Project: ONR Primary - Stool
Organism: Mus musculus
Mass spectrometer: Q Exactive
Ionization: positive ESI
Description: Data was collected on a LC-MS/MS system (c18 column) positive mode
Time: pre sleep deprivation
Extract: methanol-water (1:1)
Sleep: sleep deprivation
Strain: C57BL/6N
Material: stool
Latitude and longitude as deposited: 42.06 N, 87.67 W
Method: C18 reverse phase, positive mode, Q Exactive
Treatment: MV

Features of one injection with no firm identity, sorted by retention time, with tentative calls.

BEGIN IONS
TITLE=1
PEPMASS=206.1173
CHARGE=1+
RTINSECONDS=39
206.1173 100 precursor
178.0504 4
168.1920 4
160.0403 4
149.0598 7 C9H9O2+ (loss of C3H7N)
107.0491 52 C7H7O+ (loss of C5H9NO)
106.1033 4
103.0546 3 C8H7+ (loss of C4H9NO2)
95.0488 4 C6H7O+ (loss of C6H9NO)
84.0443 3 C4H6NO+ (loss of C8H10O)
51.9017 3
END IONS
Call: Tentative composition C12H16NO2+.

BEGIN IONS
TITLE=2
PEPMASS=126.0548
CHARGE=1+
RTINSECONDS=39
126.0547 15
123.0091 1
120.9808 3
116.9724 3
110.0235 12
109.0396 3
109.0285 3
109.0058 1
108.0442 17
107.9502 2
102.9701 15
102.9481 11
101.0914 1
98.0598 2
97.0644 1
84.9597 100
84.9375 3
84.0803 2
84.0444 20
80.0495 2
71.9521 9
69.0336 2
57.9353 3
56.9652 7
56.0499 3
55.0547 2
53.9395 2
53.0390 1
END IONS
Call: Composition C6H8NO2+; not identified further. This scan alone may not settle the call. Much of the strong signal is not assigned to this ion.

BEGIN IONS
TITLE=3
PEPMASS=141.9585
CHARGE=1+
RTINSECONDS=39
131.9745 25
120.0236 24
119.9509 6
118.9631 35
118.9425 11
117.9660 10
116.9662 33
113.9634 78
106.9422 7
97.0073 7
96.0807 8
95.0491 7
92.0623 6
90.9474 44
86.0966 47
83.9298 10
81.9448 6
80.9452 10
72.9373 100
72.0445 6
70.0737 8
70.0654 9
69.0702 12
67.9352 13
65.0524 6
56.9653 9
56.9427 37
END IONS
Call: Reads as iron adduct ion (FeC3H4NO2+).
